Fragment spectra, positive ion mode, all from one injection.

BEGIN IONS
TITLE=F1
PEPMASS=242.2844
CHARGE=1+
55.0548 4 C4H7+
57.0705 41 C4H9+
59.0497 3
67.0547 4
69.0703 7 C5H9+
71.0859 36 C5H11+
81.0701 12
83.0858 6 C6H11+
85.1014 21 C6H13+
93.0700 4
95.0857 14
97.1013 7 C7H13+
99.0806 8
107.0855 6
109.1013 9
121.1014 4
123.0805 10
123.1169 7
133.1013 4
135.1169 4
189.1639 4
242.2845 100 C16H36N+ (precursor)
END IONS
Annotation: The ion is C16H36N+. A better scan would help confirm this. RT 5.0 min.

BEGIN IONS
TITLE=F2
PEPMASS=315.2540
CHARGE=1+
57.0705 100 C4H9+
67.0547 47 C5H7+
69.0703 24 C5H9+
71.0860 23 C5H11+
81.0702 60 C6H9+
83.0858 26 C6H11+
93.0701 24 C7H9+
95.0857 50 C7H11+
97.0650 17 C6H9O+
97.1014 34 C7H13+
107.0857 25 C8H11+
109.1014 58 C8H13+
121.1013 23
123.1170 32 C9H15+
125.0963 37
127.1119 68 C8H15O+
135.1170 44 C10H15+
173.1176 20 C9H17O3+
187.1332 22 C10H19O3+
189.1124 22 C9H17O4+
261.2212 16 C18H29O+
279.2319 85 C18H31O2+
END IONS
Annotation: Tentatively the lipid FA 18:1;O2 (C18H34O4, [M+H]+). RT 5.1 min.

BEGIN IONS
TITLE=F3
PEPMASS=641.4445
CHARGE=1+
57.0704 19 C4H9+
69.0703 22 C5H9+
81.0701 42 C6H9+
83.0858 22 C6H11+
93.0701 20 C7H9+
95.0857 76 C7H11+
97.1013 16 C7H13+
105.0700 17 C8H9+
107.0857 35 C8H11+
109.1014 33 C8H13+
119.0857 17 C9H11+
121.1014 19
133.1013 17
135.1169 16 C10H15+
137.1326 100 C10H17+
155.1432 30 C10H19O+
173.0964 16 C12H13O+
229.1590 27 C16H21O+
241.1590 29 C17H21O+
281.1899 17 C20H25O+
435.3265 30 C30H43O2+
623.4321 31 C39H59O6+
END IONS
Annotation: Ion formula probably C39H61O7+. This ion alone may not settle the call. RT 5.2 min.

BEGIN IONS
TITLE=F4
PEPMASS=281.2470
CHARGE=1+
55.0548 37 C4H7+
57.0704 44 C4H9+
67.0547 35 C5H7+
69.0703 93 C5H9+
71.0859 39 C5H11+
81.0701 72 C6H9+
83.0858 87 C6H11+
93.0700 29 C7H9+
95.0856 70 C7H11+
97.1013 83 C7H13+
107.0857 31 C8H11+
109.1013 49 C8H13+
111.1170 39 C8H15+
119.0856 33 C9H11+
121.1013 34
123.1170 28 C9H15+
133.1013 43
147.1170 36 C11H15+
150.1279 50
161.1327 30
245.2267 51 C18H29+
262.2166 100
END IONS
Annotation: The ion is C18H33O2+. Likely class: Fatty Acyls. RT 5.3 min.

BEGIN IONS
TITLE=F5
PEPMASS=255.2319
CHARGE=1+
55.0548 24 C4H7+
57.0704 55 C4H9+
67.0547 21 C5H7+
69.0703 54 C5H9+
71.0859 44 C5H11+
81.0701 49 C6H9+
83.0857 61 C6H11+
85.1014 24 C6H13+
93.0700 30 C7H9+
95.0856 40 C7H11+
97.0649 25 C6H9O+
97.1013 48 C7H13+
107.0857 31 C8H11+
109.1013 27 C8H13+
111.0442 100
121.1013 40
135.1169 41 C10H15+
139.1118 20 C9H15O+
149.1326 35
163.1484 24
219.2111 42 C16H27+
237.2216 21 C16H29O+
END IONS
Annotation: The ion is C16H31O2+. RT 5.3 min.

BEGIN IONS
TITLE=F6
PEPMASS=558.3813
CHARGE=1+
67.0547 21 C5H7+
81.0702 35 C6H9+
83.0858 18 C6H11+
93.0701 30 C7H9+
95.0857 49 C7H11+
97.1014 26 C7H13+
107.0857 30 C8H11+
109.1013 31 C8H13+
119.0858 17 C9H11+
121.1014 24
123.0807 28
125.0962 36
133.1013 18
135.1170 19 C10H15+
145.1012 17 C11H13+
170.1178 23 C9H16NO2+
189.1125 22 C9H17O4+
227.1278 35 C12H19O4+
388.2852 45 C24H38NO3+
514.3896 36 C32H52NO4+
540.3692 25 C33H50NO5+
558.3806 100 C33H52NO6+ (precursor)
END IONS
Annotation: Ion formula probably C33H52NO6+. This ion alone may not settle the call. RT 5.4 min.

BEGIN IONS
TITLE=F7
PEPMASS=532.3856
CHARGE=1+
57.0705 16 C4H9+
67.0547 24 C5H7+
69.0703 27 C5H9+
81.0702 48 C6H9+
83.0857 36 C6H11+
93.0700 18 C7H9+
95.0857 52 C7H11+
97.1014 46 C7H13+
107.0857 29 C8H11+
109.1013 38 C8H13+
121.1013 25
123.1170 26 C9H15+
125.0963 54
133.1014 20
135.1169 19 C10H15+
189.1123 53 C9H17O4+
217.1955 18 C16H25+
225.2218 16 C15H29O+
227.1281 100 C12H19O4+
235.2062 16 C16H27O+
245.1385 77 C12H21O5+
497.3456 46 C28H49O7+
END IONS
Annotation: Ion formula probably C28H54NO8+. RT 5.5 min.

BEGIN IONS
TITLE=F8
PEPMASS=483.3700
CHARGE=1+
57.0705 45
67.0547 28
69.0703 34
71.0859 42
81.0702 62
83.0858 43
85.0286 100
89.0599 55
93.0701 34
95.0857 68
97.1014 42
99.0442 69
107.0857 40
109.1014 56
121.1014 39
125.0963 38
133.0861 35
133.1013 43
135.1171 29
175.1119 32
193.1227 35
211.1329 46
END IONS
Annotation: Fragments with one fitting formula: 135.1171 C10H15+, 109.1014 C8H13+, 107.0857 C8H11+, 99.0442 C5H7O2+, 97.1014 C7H13+, 95.0857 C7H11+, 93.0701 C7H9+, 89.0599 C4H9O2+, 85.0286 C4H5O2+, 83.0858 C6H11+, 81.0702 C6H9+, 71.0859 C5H11+, 69.0703 C5H9+, 67.0547 C5H7+, 57.0705 C4H9+. Ranked ion formulas (unconfirmed): C28H51O6+ (score 0.42, explains 100%). RT 5.5 min.

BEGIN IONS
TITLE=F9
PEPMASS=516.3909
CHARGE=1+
57.0705 21 C4H9+
67.0547 23 C5H7+
69.0703 23 C5H9+
81.0702 47 C6H9+
83.0858 36 C6H11+
93.0700 22 C7H9+
95.0493 44 C6H7O+
95.0857 46 C7H11+
97.1013 58 C7H13+
107.0857 25 C8H11+
109.1014 30 C8H13+
111.0805 24 C7H11O+
121.1013 28
123.0806 20
125.0962 65
153.0912 23 C9H13O2+
189.1123 49 C9H17O4+
207.1019 28 C12H15O3+
227.1282 100 C12H19O4+
245.1385 80 C12H21O5+
311.2576 58 C19H35O3+
481.3528 53 C28H49O6+
END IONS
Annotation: Ion formula probably C28H54NO7+. RT 5.7 min.

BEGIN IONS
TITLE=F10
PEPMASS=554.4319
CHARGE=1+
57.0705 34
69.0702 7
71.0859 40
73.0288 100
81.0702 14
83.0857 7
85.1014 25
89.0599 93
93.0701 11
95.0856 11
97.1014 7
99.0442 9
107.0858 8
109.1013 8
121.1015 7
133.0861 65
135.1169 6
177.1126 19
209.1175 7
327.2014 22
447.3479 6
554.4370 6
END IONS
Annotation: Fragments with one fitting formula: 135.1169 C10H15+, 109.1013 C8H13+, 107.0858 C8H11+, 99.0442 C5H7O2+, 97.1014 C7H13+, 95.0856 C7H11+, 93.0701 C7H9+, 89.0599 C4H9O2+, 85.1014 C6H13+, 83.0857 C6H11+, 81.0702 C6H9+, 73.0288 C3H5O2+, 71.0859 C5H11+, 69.0702 C5H9+, 57.0705 C4H9+. RT 5.7 min.

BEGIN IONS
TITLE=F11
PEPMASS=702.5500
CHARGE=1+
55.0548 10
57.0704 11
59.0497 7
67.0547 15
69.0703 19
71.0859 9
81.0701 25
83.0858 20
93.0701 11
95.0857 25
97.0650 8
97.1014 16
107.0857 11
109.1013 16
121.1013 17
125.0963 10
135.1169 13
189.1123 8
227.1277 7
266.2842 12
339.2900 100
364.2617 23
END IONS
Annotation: Ranked ion formulas (unconfirmed): C39H76NO9+ (score 0.76, explains 100%). Top candidate: [M+H]+ of C39H75NO9. If C39H76NO9+: main product ions: 339.2900 C21H39O3+, 266.2842 C18H36N+, 227.1277 C12H19O4+, 189.1123 C9H17O4+, 135.1169 C10H15+, 109.1013 C8H13+, 107.0857 C8H11+, 97.1014 C7H13+, 97.0650 C6H9O+, 95.0857 C7H11+, 93.0701 C7H9+, 83.0858 C6H11+, 81.0701 C6H9+, 71.0859 C5H11+, 69.0703 C5H9+, 67.0547 C5H7+, 59.0497 C3H7O+, 57.0704 C4H9+, 55.0548 C4H7+. RT 5.7 min.

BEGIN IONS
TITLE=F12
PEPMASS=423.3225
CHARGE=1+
57.0705 20 C4H9+
69.0703 13 C5H9+
71.0859 20 C5H11+
73.0288 18 C3H5O2+
81.0701 16 C6H9+
83.0857 12 C6H11+
85.1014 14 C6H13+
89.0598 24
95.0856 18 C7H11+
97.1013 9 C7H13+
109.1012 18 C8H13+
121.1013 9
133.0862 11
155.0104 13
173.0962 15 C12H13O+
183.1174 9 C14H15+
195.1228 22
199.1119 50 C14H15O+
237.1275 15
265.1586 19
405.3147 47 C27H42NaO+
423.3251 100 C27H44NaO2+ (precursor)
END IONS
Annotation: Ion formula probably C27H44NaO2+. This ion alone may not settle the call. RT 5.8 min.

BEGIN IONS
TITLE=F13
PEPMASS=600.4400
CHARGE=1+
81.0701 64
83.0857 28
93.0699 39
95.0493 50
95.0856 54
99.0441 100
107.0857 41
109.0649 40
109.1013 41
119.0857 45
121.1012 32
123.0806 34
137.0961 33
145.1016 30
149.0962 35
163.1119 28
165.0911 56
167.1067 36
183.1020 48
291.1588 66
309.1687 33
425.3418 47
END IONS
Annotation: Fragments with one fitting formula: 163.1119 C11H15O+, 145.1016 C11H13+, 119.0857 C9H11+, 109.1013 C8H13+, 109.0649 C7H9O+, 107.0857 C8H11+, 99.0441 C5H7O2+, 95.0856 C7H11+, 95.0493 C6H7O+, 93.0699 C7H9+, 83.0857 C6H11+, 81.0701 C6H9+. Ranked ion formulas (unconfirmed): C33H63NO6P+ (score 0.23, explains 100%). RT 5.8 min.

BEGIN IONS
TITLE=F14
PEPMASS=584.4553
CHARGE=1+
57.0704 39 C4H9+
81.0702 95 C6H9+
93.0700 65 C7H9+
95.0856 71 C7H11+
99.0442 62 C5H7O2+
101.0599 53 C5H9O2+
107.0857 55 C8H11+
109.0650 72 C7H9O+
109.1014 58 C8H13+
111.0806 47 C7H11O+
121.1012 49
145.1013 45 C11H13+
147.1168 41 C11H15+
149.0964 76 C10H13O+
153.0912 100 C9H13O2+
163.1119 46 C11H15O+
165.0913 51 C10H13O2+
167.1070 55 C10H15O2+
183.1019 91 C10H15O3+
209.1175 71 C12H17O3+
275.1639 48 C17H23O3+
293.1744 37 C17H25O4+
END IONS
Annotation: Ion C33H62NO7+, likely [M+NH4]+ of C33H58O7; structure open. RT 5.9 min.

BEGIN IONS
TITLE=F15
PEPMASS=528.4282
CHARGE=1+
81.0701 83 C6H9+
83.0856 22 C6H11+
87.0442 28 C4H7O2+
93.0700 24 C7H9+
95.0493 24 C6H7O+
95.0857 48 C7H11+
97.0651 22 C6H9O+
99.0441 30 C5H7O2+
101.0598 31 C5H9O2+
109.1013 43 C8H13+
125.0599 26 C7H9O2+
149.0965 28 C10H13O+
153.0912 24 C9H13O2+
163.1114 25 C11H15O+
167.1067 47 C10H15O2+
191.1068 46 C12H15O2+
209.1175 100 C12H17O3+
210.1210 33
219.1386 22 C14H19O2+
465.3582 61 C28H49O5+
492.4080 25
528.4246 22 C30H58NO6+ (precursor)
END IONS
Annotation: Ion formula probably C30H58NO6+. RT 5.9 min.

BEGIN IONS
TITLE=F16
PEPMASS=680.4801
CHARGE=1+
57.0704 24 C4H9+ (piece *C(C)(C)C)
59.0497 11 C3H7O+
60.0449 6
67.0547 5 C5H7+
69.0703 6 C5H9+
81.0700 9 C6H9+
83.0857 5 C6H11+
87.0441 5
95.0857 11 C7H11+
99.0443 5
107.0854 8 C8H11+
109.1012 6 C8H13+
327.0789 9 C18H16O4P+
383.1413 27 C22H24O4P+
439.2035 55 C26H32O4P+
495.2660 100 C30H40O4P+
496.2692 10
551.3284 46 C34H48O4P+
552.3312 5
607.3912 42 C38H56O4P+
608.3950 6
663.4550 24 C42H64O4P+
END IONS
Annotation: Likely Tris(2,4-di-tert-butylphenyl)phosphate, CC(C)(C)c1ccc(OP(=O)(Oc2ccc(C(C)(C)C)cc2C(C)(C)C)Oc2ccc(C(C)(C)C)cc2C(C)(C)C)c(C(C)(C)C)c1 (C42H63O4P, [M+NH4]+). Likely class: Organic phosphoric acids and derivatives. RT 5.9 min.
Possible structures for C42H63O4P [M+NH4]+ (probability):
- Tris(2,4-di-tert-butylphenyl)phosphate, CC(C)(C)c1ccc(OP(=O)(Oc2ccc(C(C)(C)C)cc2C(C)(C)C)Oc2ccc(C(C)(C)C)cc2C(C)(C)C)c(C(C)(C)C)c1, p=0.82
- something else, p=0.18

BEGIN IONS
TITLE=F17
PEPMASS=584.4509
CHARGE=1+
57.0340 48 C3H5O+
59.0497 53 C3H7O+
81.0701 25 C6H9+
87.0442 15 C4H7O2+
95.0856 19 C7H11+
99.0441 37 C5H7O2+
107.0856 15 C8H11+
109.0648 15 C7H9O+
109.1014 21 C8H13+
111.0805 15 C7H11O+
125.0962 15
137.0963 21 C9H13O+
149.0963 58 C10H13O+
157.1224 16 C9H17O2+
165.0913 24 C10H13O2+
167.1069 56 C10H15O2+
183.1018 62 C10H15O3+
195.1017 41 C11H15O3+
229.1072 30 C11H17O5+
275.1640 43 C17H23O3+
293.1745 100 C17H25O4+
549.4156 25 C33H57O6+
END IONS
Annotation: Ion formula probably C33H62NO7+. RT 6.0 min.

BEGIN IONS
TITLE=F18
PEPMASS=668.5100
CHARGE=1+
57.0704 52 C4H9+
81.0700 100 C6H9+
87.0444 51 C4H7O2+
93.0701 57 C7H9+
95.0856 95 C7H11+
99.0442 75 C5H7O2+
107.0858 65 C8H11+
109.0650 46 C7H9O+
109.1012 65 C8H13+
111.0805 52 C7H11O+
119.0854 74 C9H11+
123.0804 50
133.1013 47
137.0962 91 C9H13O+
145.1010 60 C11H13+
147.1168 48 C11H15+
149.0965 74 C10H13O+
151.1120 50 C10H15O+
165.0916 57 C10H13O2+
167.1068 86 C10H15O2+
183.1019 74 C10H15O3+
359.2238 64 C22H31O4+
END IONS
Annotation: Ion C38H70NO8+, likely [M+NH4]+ of C38H66O8; structure open. RT 6.0 min.

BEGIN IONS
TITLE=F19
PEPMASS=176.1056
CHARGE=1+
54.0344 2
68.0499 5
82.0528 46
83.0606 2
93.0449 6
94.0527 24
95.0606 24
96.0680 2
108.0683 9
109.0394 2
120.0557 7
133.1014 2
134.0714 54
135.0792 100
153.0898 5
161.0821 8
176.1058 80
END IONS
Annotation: Fragments with one fitting formula: 134.0714 C7H8N3+, 120.0557 C6H6N3+. RT 6.1 min.

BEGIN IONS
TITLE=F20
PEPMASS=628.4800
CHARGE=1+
59.0497 32 C3H7O+
81.0701 89 C6H9+
93.0699 43 C7H9+
95.0492 36 C6H7O+
95.0856 80 C7H11+
99.0443 76 C5H7O2+
107.0857 43 C8H11+
109.0648 32 C7H9O+
109.1014 64 C8H13+
111.0806 36 C7H11O+
119.0855 32 C9H11+
121.1014 51
125.0959 32
133.1015 37
149.0964 57 C10H13O+
165.0907 41 C10H13O2+
167.1066 46 C10H15O2+
183.1015 50 C10H15O3+
264.2679 77 C18H34N+
273.1487 36 C17H21O3+
291.1587 100 C17H23O4+
309.1696 69 C17H25O5+
END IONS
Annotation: Ion formula probably C35H66NO8+. RT 6.1 min.

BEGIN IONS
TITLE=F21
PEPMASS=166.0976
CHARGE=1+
83.0606 16 C4H7N2+
107.0604 6 C6H7N2+
120.0806 10
122.0714 35 C6H8N3+
123.0669 2
123.0806 2
123.0917 2
124.0870 85 C6H10N3+
125.0823 100
125.9726 3
138.1025 2
148.0871 7 C8H10N3+
166.0979 36 C8H12N3O+ (precursor)
END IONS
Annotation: Ion C8H12N3O+, likely [M+H]+ of C8H11N3O; structure open. RT 6.1 min.
Possible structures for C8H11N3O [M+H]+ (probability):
- N-[(2-methylpyrimidin-4-yl)methyl]acetamide, CC(=O)NCc1ccnc(C)n1, p=0.05
- CC(=O)Cc1cnc(C)nc1N (in silico), p=0.05
- Cc1ncc(CCC=O)c(N)n1 (in silico), p=0.03
- something else, p=0.87

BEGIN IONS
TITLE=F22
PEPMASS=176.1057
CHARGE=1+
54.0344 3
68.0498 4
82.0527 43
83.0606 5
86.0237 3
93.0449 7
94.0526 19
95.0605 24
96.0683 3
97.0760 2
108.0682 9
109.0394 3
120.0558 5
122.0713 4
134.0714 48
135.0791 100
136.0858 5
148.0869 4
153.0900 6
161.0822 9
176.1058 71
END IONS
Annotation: Fragments with one fitting formula: 134.0714 C7H8N3+. RT 6.3 min.

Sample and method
Organism: Homo sapiens
Instrument: Q Exactive
Clinical group: healthy
Extract: ethanol-water (9:1)
Material: feces
Method: C18 positive ESI, Q Exactive
Data set: Amerindians UrbanizationGradient
MassIVE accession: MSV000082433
